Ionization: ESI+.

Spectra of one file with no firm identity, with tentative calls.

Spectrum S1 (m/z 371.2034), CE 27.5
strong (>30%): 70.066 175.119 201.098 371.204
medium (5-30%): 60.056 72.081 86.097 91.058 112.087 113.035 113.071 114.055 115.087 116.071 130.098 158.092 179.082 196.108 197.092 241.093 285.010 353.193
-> Ion formula probably C15H27N6O5+.
Peak formulas, by exact mass: 371.204 C15H27N6O5+ precursor; 353.193 C15H25N6O4+ (loss of H2O); 241.093 C9H13N4O4+ (loss of C6H14N2O); 201.098 C7H13N4O3+ (loss of C8H14N2O2); 197.092 C9H13N2O3+ (loss of C6H14N4O2); 196.108 C9H14N3O2+ (loss of C6H13N3O3); 179.082 C9H11N2O2+ (loss of C6H16N4O3); 175.119 C6H15N4O2+ (loss of C9H12N2O3); 158.092 C6H12N3O2+; 130.098 C5H12N3O+; 116.071 C5H10NO2+; 115.087 C5H11N2O+; 114.055 C5H8NO2+; 113.071 C5H9N2O+; 113.035 C4H5N2O2+; 112.087 C5H10N3+; 86.097 C5H12N+; 72.081 C4H10N+; 70.066 C4H8N+

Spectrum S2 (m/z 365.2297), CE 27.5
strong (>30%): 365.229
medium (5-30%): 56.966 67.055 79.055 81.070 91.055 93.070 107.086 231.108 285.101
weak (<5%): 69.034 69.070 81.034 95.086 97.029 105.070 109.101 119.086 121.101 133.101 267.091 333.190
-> Low-mass fragments fit 133.101 C10H13+, 121.101 C9H13+, 119.086 C9H11+, 109.101 C8H13+, 107.086 C8H11+, 105.070 C8H9+, 97.029 C5H5O2+, 95.086 C7H11+, 93.070 C7H9+, 91.055 C7H7+, 69.034 C4H5O+. No formula scored well. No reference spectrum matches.

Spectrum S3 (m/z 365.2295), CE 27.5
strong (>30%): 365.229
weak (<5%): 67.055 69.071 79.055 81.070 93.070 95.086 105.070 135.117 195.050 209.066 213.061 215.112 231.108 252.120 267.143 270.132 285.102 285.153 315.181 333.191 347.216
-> Low-mass fragments fit 135.117 C10H15+, 105.070 C8H9+, 95.086 C7H11+, 81.070 C6H9+. No formula scored well. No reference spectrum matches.

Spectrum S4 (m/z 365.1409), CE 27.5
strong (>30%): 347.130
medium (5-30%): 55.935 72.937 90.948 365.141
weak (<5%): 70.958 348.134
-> Probably not a sample metabolite as such: iron adduct ion, FeC18H29O4+.

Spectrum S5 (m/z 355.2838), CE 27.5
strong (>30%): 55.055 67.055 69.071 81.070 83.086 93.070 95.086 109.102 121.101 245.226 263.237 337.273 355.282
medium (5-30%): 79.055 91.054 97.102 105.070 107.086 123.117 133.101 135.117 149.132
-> Likely formula C21H38O4 ([M+H]+, ion C21H39O4+).
Peak formulas, by exact mass: 355.282 C21H39O4+ precursor; 337.273 C21H37O3+ (loss of H2O); 263.237 C18H31O+ (loss of C3H8O3); 245.226 C18H29+ (loss of C3H10O4); 149.132 C11H17+; 135.117 C10H15+; 133.101 C10H13+; 123.117 C9H15+; 121.101 C9H13+; 109.102 C8H13+; 107.086 C8H11+; 105.070 C8H9+; 97.102 C7H13+; 95.086 C7H11+; 93.070 C7H9+; 91.054 C7H7+; 83.086 C6H11+; 81.070 C6H9+; 79.055 C6H7+; 69.071 C5H9+; 67.055 C5H7+; 55.055 C4H7+

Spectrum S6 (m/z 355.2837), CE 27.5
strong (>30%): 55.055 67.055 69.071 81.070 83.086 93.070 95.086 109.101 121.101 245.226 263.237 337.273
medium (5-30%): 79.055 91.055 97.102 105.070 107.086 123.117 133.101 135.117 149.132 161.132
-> Likely formula C21H38O4 ([M+H]+, ion C21H39O4+).
Peak formulas, by exact mass: 337.273 C21H37O3+ (loss of H2O); 263.237 C18H31O+ (loss of C3H8O3); 245.226 C18H29+ (loss of C3H10O4); 161.132 C12H17+ (loss of C9H22O4); 149.132 C11H17+; 135.117 C10H15+; 133.101 C10H13+; 123.117 C9H15+; 121.101 C9H13+; 109.101 C8H13+; 107.086 C8H11+; 105.070 C8H9+; 97.102 C7H13+; 95.086 C7H11+; 93.070 C7H9+; 91.055 C7H7+; 83.086 C6H11+; 81.070 C6H9+; 79.055 C6H7+; 69.071 C5H9+; 67.055 C5H7+; 55.055 C4H7+

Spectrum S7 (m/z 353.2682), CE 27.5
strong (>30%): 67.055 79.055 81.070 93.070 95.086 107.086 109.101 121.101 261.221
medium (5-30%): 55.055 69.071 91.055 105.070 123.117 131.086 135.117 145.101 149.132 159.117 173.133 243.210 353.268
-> Tentatively the lipid MG 18:3 (C21H36O4, [M+H]+).
Peak formulas, by exact mass: 353.268 C21H37O4+ precursor; 261.221 C18H29O+ (loss of C3H8O3); 243.210 C18H27+ (loss of C3H10O4); 173.133 C13H17+ (loss of C8H20O4); 159.117 C12H15+ (loss of C9H22O4); 149.132 C11H17+; 145.101 C11H13+; 135.117 C10H15+; 131.086 C10H11+; 123.117 C9H15+; 121.101 C9H13+; 109.101 C8H13+; 107.086 C8H11+; 105.070 C8H9+; 95.086 C7H11+; 93.070 C7H9+; 91.055 C7H7+; 81.070 C6H9+; 79.055 C6H7+; 69.071 C5H9+; 67.055 C5H7+; 55.055 C4H7+

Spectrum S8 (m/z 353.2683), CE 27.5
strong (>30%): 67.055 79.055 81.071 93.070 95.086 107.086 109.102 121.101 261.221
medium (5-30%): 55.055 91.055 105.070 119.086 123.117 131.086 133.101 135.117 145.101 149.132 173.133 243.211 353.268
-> Tentatively the lipid MG 18:3 (C21H36O4, [M+H]+).
Peak formulas, by exact mass: 353.268 C21H37O4+ precursor; 261.221 C18H29O+ (loss of C3H8O3); 243.211 C18H27+ (loss of C3H10O4); 173.133 C13H17+ (loss of C8H20O4); 149.132 C11H17+; 145.101 C11H13+; 135.117 C10H15+; 133.101 C10H13+; 131.086 C10H11+; 123.117 C9H15+; 121.101 C9H13+; 119.086 C9H11+; 109.102 C8H13+; 107.086 C8H11+; 105.070 C8H9+; 95.086 C7H11+; 93.070 C7H9+; 91.055 C7H7+; 81.071 C6H9+; 79.055 C6H7+; 67.055 C5H7+; 55.055 C4H7+

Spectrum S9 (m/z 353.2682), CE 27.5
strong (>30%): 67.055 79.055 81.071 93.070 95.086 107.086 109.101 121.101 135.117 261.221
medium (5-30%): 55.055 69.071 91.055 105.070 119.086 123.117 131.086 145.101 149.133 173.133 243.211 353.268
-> Tentatively the lipid MG 18:3 (C21H36O4, [M+H]+).
Peak formulas, by exact mass: 353.268 C21H37O4+ precursor; 261.221 C18H29O+ (loss of C3H8O3); 243.211 C18H27+ (loss of C3H10O4); 173.133 C13H17+ (loss of C8H20O4); 149.133 C11H17+; 145.101 C11H13+; 135.117 C10H15+; 131.086 C10H11+; 123.117 C9H15+; 121.101 C9H13+; 119.086 C9H11+; 109.101 C8H13+; 107.086 C8H11+; 105.070 C8H9+; 95.086 C7H11+; 93.070 C7H9+; 91.055 C7H7+; 81.071 C6H9+; 79.055 C6H7+; 69.071 C5H9+; 67.055 C5H7+; 55.055 C4H7+

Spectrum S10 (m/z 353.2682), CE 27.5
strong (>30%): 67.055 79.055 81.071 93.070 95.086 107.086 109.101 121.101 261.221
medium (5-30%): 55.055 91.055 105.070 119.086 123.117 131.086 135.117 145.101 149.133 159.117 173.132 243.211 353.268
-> Tentatively the lipid MG 18:3 (C21H36O4, [M+H]+).
Peak formulas, by exact mass: 353.268 C21H37O4+ precursor; 261.221 C18H29O+ (loss of C3H8O3); 243.211 C18H27+ (loss of C3H10O4); 173.132 C13H17+ (loss of C8H20O4); 159.117 C12H15+ (loss of C9H22O4); 149.133 C11H17+; 145.101 C11H13+; 135.117 C10H15+; 131.086 C10H11+; 123.117 C9H15+; 121.101 C9H13+; 119.086 C9H11+; 109.101 C8H13+; 107.086 C8H11+; 105.070 C8H9+; 95.086 C7H11+; 93.070 C7H9+; 91.055 C7H7+; 81.071 C6H9+; 79.055 C6H7+; 67.055 C5H7+; 55.055 C4H7+

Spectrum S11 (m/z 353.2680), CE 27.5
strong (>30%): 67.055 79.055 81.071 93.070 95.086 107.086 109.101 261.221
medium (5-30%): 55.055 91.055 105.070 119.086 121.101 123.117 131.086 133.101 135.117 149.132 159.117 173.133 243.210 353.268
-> Tentatively the lipid MG 18:3 (C21H36O4, [M+H]+).
Peak formulas, by exact mass: 353.268 C21H37O4+ precursor; 261.221 C18H29O+ (loss of C3H8O3); 243.210 C18H27+ (loss of C3H10O4); 173.133 C13H17+ (loss of C8H20O4); 159.117 C12H15+ (loss of C9H22O4); 149.132 C11H17+; 135.117 C10H15+; 133.101 C10H13+; 131.086 C10H11+; 123.117 C9H15+; 121.101 C9H13+; 119.086 C9H11+; 109.101 C8H13+; 107.086 C8H11+; 105.070 C8H9+; 95.086 C7H11+; 93.070 C7H9+; 91.055 C7H7+; 81.071 C6H9+; 79.055 C6H7+; 67.055 C5H7+; 55.055 C4H7+

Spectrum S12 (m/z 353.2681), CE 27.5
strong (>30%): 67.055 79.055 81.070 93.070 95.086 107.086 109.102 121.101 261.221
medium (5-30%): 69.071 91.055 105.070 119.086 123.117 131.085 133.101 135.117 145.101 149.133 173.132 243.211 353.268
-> Tentatively the lipid MG 18:3 (C21H36O4, [M+H]+).
Peak formulas, by exact mass: 353.268 C21H37O4+ precursor; 261.221 C18H29O+ (loss of C3H8O3); 243.211 C18H27+ (loss of C3H10O4); 173.132 C13H17+ (loss of C8H20O4); 149.133 C11H17+; 145.101 C11H13+; 135.117 C10H15+; 133.101 C10H13+; 131.085 C10H11+; 123.117 C9H15+; 121.101 C9H13+; 119.086 C9H11+; 109.102 C8H13+; 107.086 C8H11+; 105.070 C8H9+; 95.086 C7H11+; 93.070 C7H9+; 91.055 C7H7+; 81.070 C6H9+; 79.055 C6H7+; 69.071 C5H9+; 67.055 C5H7+

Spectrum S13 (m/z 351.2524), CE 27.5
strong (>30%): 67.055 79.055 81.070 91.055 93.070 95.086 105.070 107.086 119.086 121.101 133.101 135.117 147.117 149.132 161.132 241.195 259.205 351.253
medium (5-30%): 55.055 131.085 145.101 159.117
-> Likely formula C21H34O4 ([M+H]+, ion C21H35O4+).
Peak formulas, by exact mass: 351.253 C21H35O4+ precursor; 259.205 C18H27O+ (loss of C3H8O3); 241.195 C18H25+ (loss of C3H10O4); 161.132 C12H17+ (loss of C9H18O4); 159.117 C12H15+ (loss of C9H20O4); 149.132 C11H17+; 147.117 C11H15+; 145.101 C11H13+; 135.117 C10H15+; 133.101 C10H13+; 131.085 C10H11+; 121.101 C9H13+; 119.086 C9H11+; 107.086 C8H11+; 105.070 C8H9+; 95.086 C7H11+; 93.070 C7H9+; 91.055 C7H7+; 81.070 C6H9+; 79.055 C6H7+; 67.055 C5H7+; 55.055 C4H7+

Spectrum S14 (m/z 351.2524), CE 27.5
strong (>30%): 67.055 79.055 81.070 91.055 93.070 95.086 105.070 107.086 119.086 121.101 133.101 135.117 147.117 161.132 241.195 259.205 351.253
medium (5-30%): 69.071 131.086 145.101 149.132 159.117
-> Likely formula C21H34O4 ([M+H]+, ion C21H35O4+).
Peak formulas, by exact mass: 351.253 C21H35O4+ precursor; 259.205 C18H27O+ (loss of C3H8O3); 241.195 C18H25+ (loss of C3H10O4); 161.132 C12H17+ (loss of C9H18O4); 159.117 C12H15+ (loss of C9H20O4); 149.132 C11H17+; 147.117 C11H15+; 145.101 C11H13+; 135.117 C10H15+; 133.101 C10H13+; 131.086 C10H11+; 121.101 C9H13+; 119.086 C9H11+; 107.086 C8H11+; 105.070 C8H9+; 95.086 C7H11+; 93.070 C7H9+; 91.055 C7H7+; 81.070 C6H9+; 79.055 C6H7+; 69.071 C5H9+; 67.055 C5H7+

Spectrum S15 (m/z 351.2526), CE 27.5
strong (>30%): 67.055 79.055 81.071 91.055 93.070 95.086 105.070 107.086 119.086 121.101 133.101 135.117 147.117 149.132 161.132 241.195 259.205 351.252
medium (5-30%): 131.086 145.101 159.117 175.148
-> Likely formula C21H34O4 ([M+H]+, ion C21H35O4+).
Peak formulas, by exact mass: 351.252 C21H35O4+ precursor; 259.205 C18H27O+ (loss of C3H8O3); 241.195 C18H25+ (loss of C3H10O4); 175.148 C13H19+ (loss of C8H16O4); 161.132 C12H17+ (loss of C9H18O4); 159.117 C12H15+ (loss of C9H20O4); 149.132 C11H17+; 147.117 C11H15+; 145.101 C11H13+; 135.117 C10H15+; 133.101 C10H13+; 131.086 C10H11+; 121.101 C9H13+; 119.086 C9H11+; 107.086 C8H11+; 105.070 C8H9+; 95.086 C7H11+; 93.070 C7H9+; 91.055 C7H7+; 81.071 C6H9+; 79.055 C6H7+; 67.055 C5H7+

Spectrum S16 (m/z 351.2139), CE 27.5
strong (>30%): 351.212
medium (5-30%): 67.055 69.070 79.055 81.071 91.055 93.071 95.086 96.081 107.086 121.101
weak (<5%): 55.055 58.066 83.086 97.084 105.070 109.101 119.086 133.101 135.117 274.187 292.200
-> Low-mass fragments fit 135.117 C10H15+, 133.101 C10H13+, 121.101 C9H13+, 119.086 C9H11+, 109.101 C8H13+, 107.086 C8H11+, 105.070 C8H9+, 96.081 C6H10N+, 95.086 C7H11+, 91.055 C7H7+, 83.086 C6H11+, 69.070 C5H9+. No formula scored well. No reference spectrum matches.

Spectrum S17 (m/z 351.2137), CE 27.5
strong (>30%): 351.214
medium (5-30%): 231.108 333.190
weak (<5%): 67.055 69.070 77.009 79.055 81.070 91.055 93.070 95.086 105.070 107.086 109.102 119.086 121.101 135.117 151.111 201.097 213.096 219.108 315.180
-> Ion formula probably C18H32NaO5+. The call may need more than this one scan.
Peak formulas, by exact mass: 351.214 C18H32NaO5+ precursor; 151.111 C10H15O+; 135.117 C10H15+; 121.101 C9H13+; 119.086 C9H11+; 109.102 C8H13+; 107.086 C8H11+; 105.070 C8H9+; 95.086 C7H11+; 93.070 C7H9+; 91.055 C7H7+; 81.070 C6H9+; 79.055 C6H7+; 69.070 C5H9+; 67.055 C5H7+

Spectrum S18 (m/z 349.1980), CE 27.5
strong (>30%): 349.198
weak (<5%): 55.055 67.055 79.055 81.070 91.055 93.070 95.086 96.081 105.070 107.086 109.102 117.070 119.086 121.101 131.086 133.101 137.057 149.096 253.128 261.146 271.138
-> Low-mass fragments fit 149.096 C10H13O+, 133.101 C10H13+, 131.086 C10H11+, 121.101 C9H13+, 119.086 C9H11+, 117.070 C9H9+, 109.102 C8H13+, 107.086 C8H11+, 105.070 C8H9+, 96.081 C6H10N+, 93.070 C7H9+, 91.055 C7H7+, 81.070 C6H9+. No formula scored well. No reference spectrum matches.

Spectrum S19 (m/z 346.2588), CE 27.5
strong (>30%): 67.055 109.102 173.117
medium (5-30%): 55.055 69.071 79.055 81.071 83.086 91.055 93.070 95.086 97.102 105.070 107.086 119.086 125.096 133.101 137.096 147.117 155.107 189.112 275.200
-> Likely formula C18H32O5 ([M+NH4]+, ion C18H36NO5+).
Peak formulas, by exact mass: 275.200 C18H27O2+ (loss of H9NO3); 189.112 C9H17O4+ (loss of C9H19NO); 173.117 C9H17O3+ (loss of C9H19NO2); 155.107 C9H15O2+ (loss of C9H21NO3); 147.117 C11H15+ (loss of C7H21NO5); 137.096 C9H13O+; 133.101 C10H13+; 125.096 C8H13O+; 119.086 C9H11+; 109.102 C8H13+; 107.086 C8H11+; 105.070 C8H9+; 97.102 C7H13+; 95.086 C7H11+; 93.070 C7H9+; 91.055 C7H7+; 83.086 C6H11+; 81.071 C6H9+; 79.055 C6H7+; 69.071 C5H9+; 67.055 C5H7+; 55.055 C4H7+

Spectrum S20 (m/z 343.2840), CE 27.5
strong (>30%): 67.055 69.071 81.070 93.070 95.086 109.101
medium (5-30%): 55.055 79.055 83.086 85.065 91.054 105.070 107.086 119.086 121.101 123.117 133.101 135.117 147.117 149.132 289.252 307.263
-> Likely formula C20H38O4 ([M+H]+, ion C20H39O4+).
Peak formulas, by exact mass: 307.263 C20H35O2+ (loss of 2 H2O); 289.252 C20H33O+ (loss of 3 H2O); 149.132 C11H17+ (loss of C9H22O4); 147.117 C11H15+ (loss of C9H24O4); 135.117 C10H15+; 133.101 C10H13+; 123.117 C9H15+; 121.101 C9H13+; 119.086 C9H11+; 109.101 C8H13+; 107.086 C8H11+; 105.070 C8H9+; 95.086 C7H11+; 93.070 C7H9+; 91.054 C7H7+; 85.065 C5H9O+; 83.086 C6H11+; 81.070 C6H9+; 79.055 C6H7+; 69.071 C5H9+; 67.055 C5H7+; 55.055 C4H7+

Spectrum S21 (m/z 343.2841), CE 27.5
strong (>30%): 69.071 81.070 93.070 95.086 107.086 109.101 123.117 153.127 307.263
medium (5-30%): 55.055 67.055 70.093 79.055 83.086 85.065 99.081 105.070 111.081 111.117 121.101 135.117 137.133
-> Likely formula C20H38O4 ([M+H]+, ion C20H39O4+).
Peak formulas, by exact mass: 307.263 C20H35O2+ (loss of 2 H2O); 153.127 C10H17O+ (loss of C10H22O3); 137.133 C10H17+; 135.117 C10H15+; 123.117 C9H15+; 121.101 C9H13+; 111.117 C8H15+; 111.081 C7H11O+; 109.101 C8H13+; 107.086 C8H11+; 105.070 C8H9+; 99.081 C6H11O+; 95.086 C7H11+; 93.070 C7H9+; 85.065 C5H9O+; 83.086 C6H11+; 81.070 C6H9+; 79.055 C6H7+; 69.071 C5H9+; 67.055 C5H7+; 55.055 C4H7+

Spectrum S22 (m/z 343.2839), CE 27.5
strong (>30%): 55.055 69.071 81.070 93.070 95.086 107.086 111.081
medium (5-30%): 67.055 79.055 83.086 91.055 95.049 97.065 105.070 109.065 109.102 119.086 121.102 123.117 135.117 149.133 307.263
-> Likely formula C20H38O4 ([M+H]+, ion C20H39O4+).
Peak formulas, by exact mass: 307.263 C20H35O2+ (loss of 2 H2O); 149.133 C11H17+ (loss of C9H22O4); 135.117 C10H15+; 123.117 C9H15+; 121.102 C9H13+; 119.086 C9H11+; 111.081 C7H11O+; 109.102 C8H13+; 109.065 C7H9O+; 107.086 C8H11+; 105.070 C8H9+; 97.065 C6H9O+; 95.086 C7H11+; 95.049 C6H7O+; 93.070 C7H9+; 91.055 C7H7+; 83.086 C6H11+; 81.070 C6H9+; 79.055 C6H7+; 69.071 C5H9+; 67.055 C5H7+; 55.055 C4H7+
